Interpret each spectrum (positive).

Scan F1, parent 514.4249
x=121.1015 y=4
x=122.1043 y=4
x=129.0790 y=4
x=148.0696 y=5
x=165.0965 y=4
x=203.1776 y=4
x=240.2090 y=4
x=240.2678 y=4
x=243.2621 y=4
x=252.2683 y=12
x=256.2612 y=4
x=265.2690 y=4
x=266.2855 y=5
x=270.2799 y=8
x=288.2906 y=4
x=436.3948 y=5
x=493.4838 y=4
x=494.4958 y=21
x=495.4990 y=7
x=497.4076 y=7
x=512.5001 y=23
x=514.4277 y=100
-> Ion formula probably C33H56NO3+. A better scan would help confirm this. tR 9.4 min.

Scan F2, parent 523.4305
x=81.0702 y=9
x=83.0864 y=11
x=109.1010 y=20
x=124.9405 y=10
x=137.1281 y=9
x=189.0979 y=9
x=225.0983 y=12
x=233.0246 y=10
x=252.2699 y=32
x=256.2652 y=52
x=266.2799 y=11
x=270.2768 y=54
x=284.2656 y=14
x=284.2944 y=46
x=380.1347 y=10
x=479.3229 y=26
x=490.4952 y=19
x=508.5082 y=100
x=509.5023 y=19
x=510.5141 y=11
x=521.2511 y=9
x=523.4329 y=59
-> By mass alone: 109.1010 C8H13+, 83.0864 C6H11+, 81.0702 C6H9+. tR 9.8 min.

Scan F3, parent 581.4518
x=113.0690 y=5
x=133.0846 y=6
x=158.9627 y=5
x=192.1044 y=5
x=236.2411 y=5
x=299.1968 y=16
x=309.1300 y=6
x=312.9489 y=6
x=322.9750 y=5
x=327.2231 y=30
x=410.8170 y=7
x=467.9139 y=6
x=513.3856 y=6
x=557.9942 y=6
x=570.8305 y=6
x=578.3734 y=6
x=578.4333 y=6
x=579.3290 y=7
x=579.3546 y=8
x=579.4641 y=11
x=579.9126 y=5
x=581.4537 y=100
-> Ion formula probably C36H62NaO4+. A better scan would help confirm this. tR 10.2 min.

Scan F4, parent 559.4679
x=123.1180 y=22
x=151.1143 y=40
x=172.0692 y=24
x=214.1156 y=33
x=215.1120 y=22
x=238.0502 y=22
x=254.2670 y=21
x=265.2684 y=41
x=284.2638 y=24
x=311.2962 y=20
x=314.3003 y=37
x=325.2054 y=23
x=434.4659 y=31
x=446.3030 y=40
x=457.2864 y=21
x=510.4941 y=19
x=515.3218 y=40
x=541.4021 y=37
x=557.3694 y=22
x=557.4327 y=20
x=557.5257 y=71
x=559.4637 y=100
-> Ion formula probably C34H64NaO4+. Another ion of the same compound would help confirm this. tR 10.3 min.

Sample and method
Organism: Homo sapiens
MS platform: maXis
Study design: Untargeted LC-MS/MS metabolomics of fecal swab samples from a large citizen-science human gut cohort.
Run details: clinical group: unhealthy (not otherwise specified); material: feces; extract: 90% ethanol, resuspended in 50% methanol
Study: AmericanGut3K dataset
Accession: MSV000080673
